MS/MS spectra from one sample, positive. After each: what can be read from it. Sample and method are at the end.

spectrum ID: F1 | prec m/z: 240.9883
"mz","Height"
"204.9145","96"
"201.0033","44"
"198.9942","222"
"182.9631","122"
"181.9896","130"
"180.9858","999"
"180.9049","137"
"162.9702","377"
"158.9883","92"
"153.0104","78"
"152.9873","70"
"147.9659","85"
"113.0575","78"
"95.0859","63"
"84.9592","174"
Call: Likely inorganic or metal-containing ion. Observed at 7.5 min.

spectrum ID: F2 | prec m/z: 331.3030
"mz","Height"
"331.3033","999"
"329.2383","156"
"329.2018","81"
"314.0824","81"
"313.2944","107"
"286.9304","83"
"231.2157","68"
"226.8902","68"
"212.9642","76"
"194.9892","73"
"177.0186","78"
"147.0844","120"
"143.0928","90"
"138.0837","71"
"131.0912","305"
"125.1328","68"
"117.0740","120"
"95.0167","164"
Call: By mass alone: 125.1328 C9H17+. No confident formula. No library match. Observed at 7.5 min.

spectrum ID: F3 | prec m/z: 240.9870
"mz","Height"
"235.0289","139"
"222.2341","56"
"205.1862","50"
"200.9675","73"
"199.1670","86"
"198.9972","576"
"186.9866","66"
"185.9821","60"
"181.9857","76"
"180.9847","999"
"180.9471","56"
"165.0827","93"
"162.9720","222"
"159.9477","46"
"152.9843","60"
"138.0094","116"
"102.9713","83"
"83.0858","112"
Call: Likely inorganic or metal-containing ion. This scan alone may not settle the call. Observed at 7.5 min.

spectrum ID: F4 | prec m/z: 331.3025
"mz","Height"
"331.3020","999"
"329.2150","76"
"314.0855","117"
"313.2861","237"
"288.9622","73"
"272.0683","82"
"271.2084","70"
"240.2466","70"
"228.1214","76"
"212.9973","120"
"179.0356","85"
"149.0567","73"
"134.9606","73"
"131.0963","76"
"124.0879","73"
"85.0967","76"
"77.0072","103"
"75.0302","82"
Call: No confident formula. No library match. Observed at 7.5 min.

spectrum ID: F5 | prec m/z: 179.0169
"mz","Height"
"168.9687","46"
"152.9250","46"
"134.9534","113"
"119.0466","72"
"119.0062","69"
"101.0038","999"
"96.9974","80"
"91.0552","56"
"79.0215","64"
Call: Tentative composition C4H12NaO2S2+. Observed at 7.6 min.
Peak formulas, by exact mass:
- 79.0215 C2H7OS+
- 101.0038 C2H6NaOS+
- 134.9534 CH4NaO2S2+

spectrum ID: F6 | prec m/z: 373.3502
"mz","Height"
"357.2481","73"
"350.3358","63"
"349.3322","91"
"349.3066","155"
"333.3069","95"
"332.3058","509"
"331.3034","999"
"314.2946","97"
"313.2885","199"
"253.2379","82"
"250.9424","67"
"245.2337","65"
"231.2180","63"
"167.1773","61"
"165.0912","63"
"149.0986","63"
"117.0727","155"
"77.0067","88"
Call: Neutral losses: C3H6 to 331.3034. No confident formula. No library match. Observed at 7.7 min.

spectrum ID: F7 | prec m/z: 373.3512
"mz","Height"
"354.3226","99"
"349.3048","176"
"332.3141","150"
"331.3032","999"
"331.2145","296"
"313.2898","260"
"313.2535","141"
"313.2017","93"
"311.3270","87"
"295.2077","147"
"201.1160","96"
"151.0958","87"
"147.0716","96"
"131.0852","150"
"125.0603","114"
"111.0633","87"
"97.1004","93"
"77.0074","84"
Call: Neutral losses: C3H6 to 331.3032. By mass alone: 131.0852 C10H11+, 125.0603 C7H9O2+, 97.1004 C7H13+. No confident formula. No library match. Observed at 7.7 min.

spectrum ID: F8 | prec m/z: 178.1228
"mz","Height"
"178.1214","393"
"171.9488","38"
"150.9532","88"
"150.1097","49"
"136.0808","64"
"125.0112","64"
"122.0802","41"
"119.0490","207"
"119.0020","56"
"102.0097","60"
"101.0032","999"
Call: Tentative composition C11H16NO+. This scan alone may not settle the call. Much of the strong signal is not assigned to this ion. Observed at 7.7 min.

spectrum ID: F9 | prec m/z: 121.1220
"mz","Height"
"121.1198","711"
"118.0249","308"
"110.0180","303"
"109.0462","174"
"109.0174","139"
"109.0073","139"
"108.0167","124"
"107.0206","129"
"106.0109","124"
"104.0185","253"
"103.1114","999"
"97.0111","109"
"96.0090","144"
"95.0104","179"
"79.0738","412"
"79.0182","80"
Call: Neutral losses: H2O to 103.1114, C3H6 to 79.0738. By mass alone: 103.1114 C6H15O+. No confident formula. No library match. Observed at 7.8 min.

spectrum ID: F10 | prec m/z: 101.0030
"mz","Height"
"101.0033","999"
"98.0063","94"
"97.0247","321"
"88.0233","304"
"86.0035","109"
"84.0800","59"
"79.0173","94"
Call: No confident formula. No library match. Observed at 7.8 min.

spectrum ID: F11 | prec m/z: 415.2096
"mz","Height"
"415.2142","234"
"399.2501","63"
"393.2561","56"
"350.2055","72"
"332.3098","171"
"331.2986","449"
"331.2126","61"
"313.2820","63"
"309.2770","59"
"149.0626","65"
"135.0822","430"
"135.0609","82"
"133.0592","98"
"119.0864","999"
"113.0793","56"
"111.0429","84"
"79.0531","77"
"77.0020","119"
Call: Tentative composition C24H31O6+. Observed at 7.9 min.

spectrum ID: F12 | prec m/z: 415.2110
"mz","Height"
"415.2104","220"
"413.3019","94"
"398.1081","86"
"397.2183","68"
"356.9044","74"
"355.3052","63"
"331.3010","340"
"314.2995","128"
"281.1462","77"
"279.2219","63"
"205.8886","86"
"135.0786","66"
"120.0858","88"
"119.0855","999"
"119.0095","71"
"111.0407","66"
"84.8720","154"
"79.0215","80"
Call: Tentative composition C24H31O6+. Observed at 8.0 min.
Peak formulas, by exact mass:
- 119.0855 C9H11+
- 415.2104 C24H31O6+ (precursor)

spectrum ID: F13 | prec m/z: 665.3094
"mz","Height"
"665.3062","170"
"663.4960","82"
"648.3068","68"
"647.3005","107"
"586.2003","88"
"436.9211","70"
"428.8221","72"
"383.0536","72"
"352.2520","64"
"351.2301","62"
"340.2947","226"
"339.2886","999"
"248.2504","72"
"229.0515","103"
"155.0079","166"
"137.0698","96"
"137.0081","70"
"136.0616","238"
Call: Neutral losses: H2O to 647.3005. Formula candidates: C33H49N2O10S+ 0.14. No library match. Observed at 8.0 min.

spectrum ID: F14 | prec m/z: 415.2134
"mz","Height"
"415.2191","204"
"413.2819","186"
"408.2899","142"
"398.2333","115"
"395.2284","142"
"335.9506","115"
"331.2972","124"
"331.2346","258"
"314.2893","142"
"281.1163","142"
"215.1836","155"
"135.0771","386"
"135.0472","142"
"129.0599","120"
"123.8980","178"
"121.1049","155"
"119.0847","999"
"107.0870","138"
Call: Tentative composition C24H31O6+. This scan alone may not settle the call. Much of the strong signal is not assigned to this ion. Observed at 8.0 min.

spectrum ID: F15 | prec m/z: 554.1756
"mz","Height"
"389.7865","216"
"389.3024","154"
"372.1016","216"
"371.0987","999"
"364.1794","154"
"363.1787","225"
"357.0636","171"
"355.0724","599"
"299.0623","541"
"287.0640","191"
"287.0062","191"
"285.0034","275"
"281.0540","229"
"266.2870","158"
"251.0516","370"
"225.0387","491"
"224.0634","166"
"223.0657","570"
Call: No confident formula. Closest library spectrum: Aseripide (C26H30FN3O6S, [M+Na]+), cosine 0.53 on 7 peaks; too weak to name it. Observed at 8.0 min.

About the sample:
MS platform: maXis
Run type: blank
Title: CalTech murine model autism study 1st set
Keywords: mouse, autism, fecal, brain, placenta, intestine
